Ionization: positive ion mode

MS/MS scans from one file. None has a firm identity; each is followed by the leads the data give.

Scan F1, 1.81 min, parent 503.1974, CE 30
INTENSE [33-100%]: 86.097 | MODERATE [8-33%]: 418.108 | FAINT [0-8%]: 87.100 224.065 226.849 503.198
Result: Fragments with one fitting formula: 86.097 C5H12N+. Ranked ion formulas (unconfirmed): C27H32N2NaO4S+ (score 0.12, explains 80%). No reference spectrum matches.

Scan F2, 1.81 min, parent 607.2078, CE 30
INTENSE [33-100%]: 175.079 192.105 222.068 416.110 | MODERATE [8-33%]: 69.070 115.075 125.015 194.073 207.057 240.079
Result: Fragments with one fitting formula: 115.075 C6H11O2+, 69.070 C5H9+. No formula scored well. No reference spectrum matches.

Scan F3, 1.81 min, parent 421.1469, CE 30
INTENSE [33-100%]: 245.115 [C13H18NaO3+] 421.144 [precursor] | MODERATE [8-33%]: 226.856 | FAINT [0-8%]: 226.839
Result: Tentative composition C19H26NaO9+.
Candidates for C19H26O9 [M+Na]+, with the chance of each: COc1ccc(CCC(=O)C(C)(C)OC2OC(C(=O)O)C(O)C(O)C2O)cc1 14%; COc1ccc(CCC(=O)C(C)COC2OC(C(=O)O)C(O)C(O)C2O)cc1 5%; none of these 81%

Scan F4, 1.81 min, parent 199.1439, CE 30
INTENSE [33-100%]: 70.065 [C4H8N+] 112.076 [C6H10NO+] 163.086 171.088 199.144 [precursor] | MODERATE [8-33%]: 121.076 [C7H9N2+] 135.092 [C8H11N2+] 153.139 [C9H17N2+] 157.097 [C7H13N2O2+] 181.097
Result: Likely formula C10H18N2O2 ([M+H]+, ion C10H19N2O2+).

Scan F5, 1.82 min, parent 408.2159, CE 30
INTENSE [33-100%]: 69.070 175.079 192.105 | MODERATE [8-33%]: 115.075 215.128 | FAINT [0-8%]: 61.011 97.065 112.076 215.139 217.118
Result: Fragments with one fitting formula: 115.075 C6H11O2+, 112.076 C6H10NO+, 97.065 C6H9O+, 69.070 C5H9+. Ranked ion formulas (unconfirmed): C17H34N3O6S+ (score 0.36, explains 87%). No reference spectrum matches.

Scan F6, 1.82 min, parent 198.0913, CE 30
INTENSE [33-100%]: 198.090 [precursor] | MODERATE [8-33%]: 138.066 167.073 [C12H9N+•] 183.068 [C12H9NO+•] | FAINT [0-8%]: 62.060 155.073 [C11H9N+•] 166.065 [C12H8N+] 170.084 180.076 180.102
Result: Likely formula C13H11NO ([M+H]+, ion C13H12NO+).

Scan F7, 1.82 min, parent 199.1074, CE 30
INTENSE [33-100%]: 70.065 [C4H8N+] 112.076 [C6H10NO+] 156.064 163.087 [C9H11N2O+] 171.088 199.107 [precursor] | MODERATE [8-33%]: 85.028 [C4H5O2+] 121.076 [C7H9N2+] 135.092 [C8H11N2+] 181.097 [C9H13N2O2+]
Result: Tentative composition C9H15N2O3+. A better scan would help confirm this.

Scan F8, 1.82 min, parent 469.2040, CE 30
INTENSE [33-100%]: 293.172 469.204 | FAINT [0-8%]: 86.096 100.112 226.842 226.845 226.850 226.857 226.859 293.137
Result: Losses from the precursor: C6H8O6 to 293.172. Fragments with one fitting formula: 86.096 C5H12N+. No formula scored well. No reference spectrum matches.
